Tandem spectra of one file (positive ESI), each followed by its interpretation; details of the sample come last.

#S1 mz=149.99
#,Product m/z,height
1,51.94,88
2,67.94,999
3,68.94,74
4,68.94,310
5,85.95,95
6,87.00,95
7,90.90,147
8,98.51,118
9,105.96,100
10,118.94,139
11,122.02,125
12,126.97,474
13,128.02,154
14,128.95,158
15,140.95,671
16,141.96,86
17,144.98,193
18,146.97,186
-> Likely inorganic or metal-containing ion. A better scan would help confirm this. Eluted at 12.0 min.

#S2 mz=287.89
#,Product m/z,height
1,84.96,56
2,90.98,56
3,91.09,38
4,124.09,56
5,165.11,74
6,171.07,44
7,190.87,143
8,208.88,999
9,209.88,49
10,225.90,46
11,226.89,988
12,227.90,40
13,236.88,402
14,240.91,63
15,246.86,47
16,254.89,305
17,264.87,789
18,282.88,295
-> Likely inorganic or metal-containing ion. A better scan would help confirm this. Eluted at 12.0 min.

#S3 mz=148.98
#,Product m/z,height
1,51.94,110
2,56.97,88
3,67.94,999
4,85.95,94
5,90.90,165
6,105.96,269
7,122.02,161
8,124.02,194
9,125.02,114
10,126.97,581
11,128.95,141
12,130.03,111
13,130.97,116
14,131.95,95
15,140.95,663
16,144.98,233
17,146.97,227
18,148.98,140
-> Likely inorganic or metal-containing ion. A better scan would help confirm this. Eluted at 12.0 min.

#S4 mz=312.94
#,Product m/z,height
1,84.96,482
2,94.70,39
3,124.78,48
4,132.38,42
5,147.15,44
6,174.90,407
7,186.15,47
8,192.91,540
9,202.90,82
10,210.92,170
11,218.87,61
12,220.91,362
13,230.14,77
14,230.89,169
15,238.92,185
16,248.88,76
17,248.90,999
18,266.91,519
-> Likely inorganic or metal-containing ion. A better scan would help confirm this. Eluted at 12.0 min.

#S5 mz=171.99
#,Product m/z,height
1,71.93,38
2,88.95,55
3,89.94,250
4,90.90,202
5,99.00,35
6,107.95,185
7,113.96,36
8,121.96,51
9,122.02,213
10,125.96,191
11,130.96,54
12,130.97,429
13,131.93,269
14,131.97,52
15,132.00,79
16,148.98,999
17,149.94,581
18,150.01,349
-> Likely inorganic or metal-containing ion. A better scan would help confirm this. Eluted at 12.1 min.

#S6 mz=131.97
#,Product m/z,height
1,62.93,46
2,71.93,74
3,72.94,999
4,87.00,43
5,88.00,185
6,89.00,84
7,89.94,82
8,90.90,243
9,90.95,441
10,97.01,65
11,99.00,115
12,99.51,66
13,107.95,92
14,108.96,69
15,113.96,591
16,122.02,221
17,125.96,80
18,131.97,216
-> Likely inorganic or metal-containing ion. A better scan would help confirm this. Eluted at 12.1 min.

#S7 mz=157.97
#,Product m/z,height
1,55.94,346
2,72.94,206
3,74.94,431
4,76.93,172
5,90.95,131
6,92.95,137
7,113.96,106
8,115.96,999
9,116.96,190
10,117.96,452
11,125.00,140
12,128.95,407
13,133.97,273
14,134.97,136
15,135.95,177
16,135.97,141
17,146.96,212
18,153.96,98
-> Likely inorganic or metal-containing ion. A better scan would help confirm this. Eluted at 12.1 min.

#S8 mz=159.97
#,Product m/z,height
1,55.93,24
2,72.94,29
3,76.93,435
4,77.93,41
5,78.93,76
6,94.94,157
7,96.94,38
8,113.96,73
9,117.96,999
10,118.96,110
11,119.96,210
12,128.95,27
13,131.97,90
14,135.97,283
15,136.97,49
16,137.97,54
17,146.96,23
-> Likely inorganic or metal-containing ion. A better scan would help confirm this. Eluted at 11.9 min.

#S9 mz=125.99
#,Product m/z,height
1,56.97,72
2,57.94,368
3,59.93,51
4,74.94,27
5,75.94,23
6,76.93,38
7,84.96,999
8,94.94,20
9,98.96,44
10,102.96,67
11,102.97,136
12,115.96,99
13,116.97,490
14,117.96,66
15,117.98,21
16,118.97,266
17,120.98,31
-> Likely inorganic or metal-containing ion. A better scan would help confirm this. Eluted at 12.0 min.

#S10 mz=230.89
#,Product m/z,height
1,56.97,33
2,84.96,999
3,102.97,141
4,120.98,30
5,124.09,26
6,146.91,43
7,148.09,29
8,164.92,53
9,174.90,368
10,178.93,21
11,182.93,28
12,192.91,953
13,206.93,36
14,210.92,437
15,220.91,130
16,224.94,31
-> Likely inorganic or metal-containing ion. A better scan would help confirm this. Eluted at 12.1 min.

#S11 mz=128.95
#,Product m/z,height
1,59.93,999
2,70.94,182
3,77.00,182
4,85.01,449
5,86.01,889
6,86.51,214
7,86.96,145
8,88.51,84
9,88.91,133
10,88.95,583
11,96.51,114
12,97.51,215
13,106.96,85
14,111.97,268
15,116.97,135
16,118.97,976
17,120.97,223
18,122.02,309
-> Likely inorganic or metal-containing ion. A better scan would help confirm this. Eluted at 12.0 min.

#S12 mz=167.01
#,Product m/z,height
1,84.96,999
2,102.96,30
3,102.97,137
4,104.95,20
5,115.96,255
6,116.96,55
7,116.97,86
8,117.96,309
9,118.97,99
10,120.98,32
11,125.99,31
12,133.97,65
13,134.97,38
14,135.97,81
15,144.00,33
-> Likely inorganic or metal-containing ion. A better scan would help confirm this. Eluted at 12.0 min.

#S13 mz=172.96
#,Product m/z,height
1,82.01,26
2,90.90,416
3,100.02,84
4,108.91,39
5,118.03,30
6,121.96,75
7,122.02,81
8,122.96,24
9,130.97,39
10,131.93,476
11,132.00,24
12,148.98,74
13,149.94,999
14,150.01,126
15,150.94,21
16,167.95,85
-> Likely inorganic or metal-containing ion. A better scan would help confirm this. Eluted at 11.9 min.

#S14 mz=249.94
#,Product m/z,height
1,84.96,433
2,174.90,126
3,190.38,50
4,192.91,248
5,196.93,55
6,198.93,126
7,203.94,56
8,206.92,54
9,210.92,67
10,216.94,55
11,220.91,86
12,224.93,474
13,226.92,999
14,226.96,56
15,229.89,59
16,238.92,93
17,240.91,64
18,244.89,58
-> Likely inorganic or metal-containing ion. A better scan would help confirm this. Eluted at 12.1 min.

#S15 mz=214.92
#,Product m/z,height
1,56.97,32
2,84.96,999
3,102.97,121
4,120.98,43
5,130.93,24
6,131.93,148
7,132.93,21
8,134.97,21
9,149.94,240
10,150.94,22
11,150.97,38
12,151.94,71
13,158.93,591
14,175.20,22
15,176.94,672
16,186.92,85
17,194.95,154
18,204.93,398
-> Likely inorganic or metal-containing ion. A better scan would help confirm this. Eluted at 12.0 min.

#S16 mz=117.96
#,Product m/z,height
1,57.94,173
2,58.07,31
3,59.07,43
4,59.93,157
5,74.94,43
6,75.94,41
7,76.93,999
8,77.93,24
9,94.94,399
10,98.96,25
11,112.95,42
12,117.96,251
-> Likely inorganic or metal-containing ion. A better scan would help confirm this. Eluted at 11.9 min.

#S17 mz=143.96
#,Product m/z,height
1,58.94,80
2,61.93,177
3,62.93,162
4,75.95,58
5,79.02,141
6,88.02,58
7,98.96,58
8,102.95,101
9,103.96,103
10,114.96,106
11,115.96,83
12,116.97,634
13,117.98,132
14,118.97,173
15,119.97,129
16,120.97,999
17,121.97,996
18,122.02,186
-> Likely inorganic or metal-containing ion. A better scan would help confirm this. Eluted at 11.9 min.

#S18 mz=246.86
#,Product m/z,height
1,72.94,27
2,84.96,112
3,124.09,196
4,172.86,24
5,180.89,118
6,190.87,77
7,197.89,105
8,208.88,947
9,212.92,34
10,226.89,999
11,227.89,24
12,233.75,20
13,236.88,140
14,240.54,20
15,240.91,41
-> Likely inorganic or metal-containing ion. A better scan would help confirm this. Eluted at 12.1 min.

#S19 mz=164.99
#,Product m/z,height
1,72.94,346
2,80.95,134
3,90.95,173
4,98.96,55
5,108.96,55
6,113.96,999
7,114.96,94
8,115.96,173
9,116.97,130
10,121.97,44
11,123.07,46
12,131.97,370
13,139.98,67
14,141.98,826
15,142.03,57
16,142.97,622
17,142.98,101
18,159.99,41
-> Likely inorganic or metal-containing ion. A better scan would help confirm this. Eluted at 12.3 min.

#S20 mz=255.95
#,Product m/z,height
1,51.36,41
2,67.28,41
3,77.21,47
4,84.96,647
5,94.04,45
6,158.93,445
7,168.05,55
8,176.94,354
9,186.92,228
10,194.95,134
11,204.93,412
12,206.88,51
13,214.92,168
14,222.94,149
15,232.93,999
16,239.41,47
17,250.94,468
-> Likely inorganic or metal-containing ion. A better scan would help confirm this. Eluted at 12.0 min.

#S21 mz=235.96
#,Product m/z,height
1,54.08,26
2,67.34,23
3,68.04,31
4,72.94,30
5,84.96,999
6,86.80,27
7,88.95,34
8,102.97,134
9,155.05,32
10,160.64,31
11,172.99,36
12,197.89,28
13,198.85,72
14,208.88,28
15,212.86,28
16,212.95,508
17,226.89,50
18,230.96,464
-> Likely inorganic or metal-containing ion. A better scan would help confirm this. Eluted at 12.0 min.

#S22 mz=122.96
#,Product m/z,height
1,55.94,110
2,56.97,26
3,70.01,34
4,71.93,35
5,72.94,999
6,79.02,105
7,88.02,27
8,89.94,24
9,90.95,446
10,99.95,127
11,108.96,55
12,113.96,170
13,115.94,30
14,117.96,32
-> Likely inorganic or metal-containing ion. A better scan would help confirm this. Eluted at 12.0 min.

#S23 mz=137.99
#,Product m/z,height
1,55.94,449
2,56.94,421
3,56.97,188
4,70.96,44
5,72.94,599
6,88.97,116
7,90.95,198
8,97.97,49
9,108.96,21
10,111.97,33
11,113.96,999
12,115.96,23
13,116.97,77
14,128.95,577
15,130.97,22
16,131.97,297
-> Likely inorganic or metal-containing ion. A better scan would help confirm this. Eluted at 12.1 min.

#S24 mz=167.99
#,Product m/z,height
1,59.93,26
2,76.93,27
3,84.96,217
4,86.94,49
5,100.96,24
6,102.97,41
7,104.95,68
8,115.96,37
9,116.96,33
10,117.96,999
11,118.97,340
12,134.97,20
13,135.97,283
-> Likely inorganic or metal-containing ion. A better scan would help confirm this. Eluted at 11.9 min.

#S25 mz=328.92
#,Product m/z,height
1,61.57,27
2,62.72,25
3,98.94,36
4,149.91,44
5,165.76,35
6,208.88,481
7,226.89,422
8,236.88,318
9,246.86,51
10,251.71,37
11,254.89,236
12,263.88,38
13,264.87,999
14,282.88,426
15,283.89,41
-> Likely inorganic or metal-containing ion. A better scan would help confirm this. Eluted at 12.0 min.

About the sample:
MS platform: Q Exactive
Method: C18 RP, positive, Q Exactive
Run type: blank
Title: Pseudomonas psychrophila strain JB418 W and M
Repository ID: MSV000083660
